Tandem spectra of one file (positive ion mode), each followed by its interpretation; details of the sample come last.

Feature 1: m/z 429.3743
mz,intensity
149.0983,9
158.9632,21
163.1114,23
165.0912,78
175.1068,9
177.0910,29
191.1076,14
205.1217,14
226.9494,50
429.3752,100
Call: Unknown. Retention 757 s.

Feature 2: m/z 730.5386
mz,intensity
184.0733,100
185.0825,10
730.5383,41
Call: Ion C40H77NO8P+, likely [M+H]+ of C40H76NO8P; structure open. (p = 0.72). Retention 804 s.
Assigned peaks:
- m/z 185.0825 C12H11NO+•
- m/z 730.5383 C40H77NO8P+ precursor

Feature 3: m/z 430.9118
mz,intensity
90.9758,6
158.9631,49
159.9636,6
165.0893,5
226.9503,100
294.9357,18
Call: Reads as inorganic or metal-containing ion. (p = 0.80). Retention 826 s.

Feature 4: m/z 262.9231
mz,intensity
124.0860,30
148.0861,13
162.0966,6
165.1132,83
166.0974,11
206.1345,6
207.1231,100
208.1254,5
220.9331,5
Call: Unassigned. Retention 861 s.

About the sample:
Organism or sample type: Homo sapiens
MS platform: maXis
Material: lung tissue
Extract: ethyl acetate:methanol:water 2:2:1
Clinical group: cystic fibrosis
Study: Cystic Fibrosis Human lung tissue
